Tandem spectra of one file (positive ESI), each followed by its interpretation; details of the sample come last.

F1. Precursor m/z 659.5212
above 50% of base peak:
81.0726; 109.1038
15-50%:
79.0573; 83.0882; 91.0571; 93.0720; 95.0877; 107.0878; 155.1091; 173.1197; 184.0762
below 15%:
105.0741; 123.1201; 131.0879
No formula scored well. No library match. Retention 184 s.

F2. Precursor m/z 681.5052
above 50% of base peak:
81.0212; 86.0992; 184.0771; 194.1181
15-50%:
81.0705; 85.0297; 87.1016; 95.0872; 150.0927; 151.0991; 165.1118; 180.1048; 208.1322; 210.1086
No formula scored well. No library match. Retention 187 s.

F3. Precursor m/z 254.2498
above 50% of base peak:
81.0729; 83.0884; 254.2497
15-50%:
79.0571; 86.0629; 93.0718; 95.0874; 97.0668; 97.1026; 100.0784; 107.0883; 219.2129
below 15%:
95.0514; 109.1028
The ion is C16H32NO+. This scan alone may not settle the call. Some main peaks are unassigned, so the spectrum may be mixed. Retention 186 s.

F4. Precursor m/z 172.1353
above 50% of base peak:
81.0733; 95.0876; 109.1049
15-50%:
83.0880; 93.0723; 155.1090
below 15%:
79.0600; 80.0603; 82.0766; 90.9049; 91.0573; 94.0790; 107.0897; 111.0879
Losses from the precursor: NH3 to 155.1090, C3H9NO2 to 81.0733. No formula scored well. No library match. Retention 186 s.

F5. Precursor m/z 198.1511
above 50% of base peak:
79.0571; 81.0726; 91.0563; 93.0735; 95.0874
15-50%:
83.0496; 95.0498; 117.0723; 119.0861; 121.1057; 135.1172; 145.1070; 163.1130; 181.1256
Losses from the precursor: NH3 to 181.1256, H2O + NH3 to 163.1130. No formula scored well. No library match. Retention 184 s.

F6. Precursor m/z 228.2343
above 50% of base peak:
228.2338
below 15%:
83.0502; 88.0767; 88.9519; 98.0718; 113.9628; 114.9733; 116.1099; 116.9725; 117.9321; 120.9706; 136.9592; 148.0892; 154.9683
Best ion formula, uncertain: C14H30NO+. This scan alone may not settle the call. Retention 186 s.

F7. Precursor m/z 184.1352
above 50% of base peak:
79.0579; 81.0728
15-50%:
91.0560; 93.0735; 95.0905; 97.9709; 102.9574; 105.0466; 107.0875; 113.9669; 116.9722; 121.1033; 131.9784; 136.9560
No formula scored well. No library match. Retention 184 s.

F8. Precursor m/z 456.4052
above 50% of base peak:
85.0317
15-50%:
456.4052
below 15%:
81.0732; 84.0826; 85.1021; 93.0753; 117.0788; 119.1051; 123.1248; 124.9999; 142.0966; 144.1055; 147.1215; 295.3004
Best ion formula, uncertain: C27H54NO4+. Some main peaks are unassigned, so the spectrum may be mixed. Retention 188 s.

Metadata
Acquired on: maXis
Study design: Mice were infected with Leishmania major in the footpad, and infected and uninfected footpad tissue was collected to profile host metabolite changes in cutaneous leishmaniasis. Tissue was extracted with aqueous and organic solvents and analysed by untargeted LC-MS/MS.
Run type: pooled QC
Data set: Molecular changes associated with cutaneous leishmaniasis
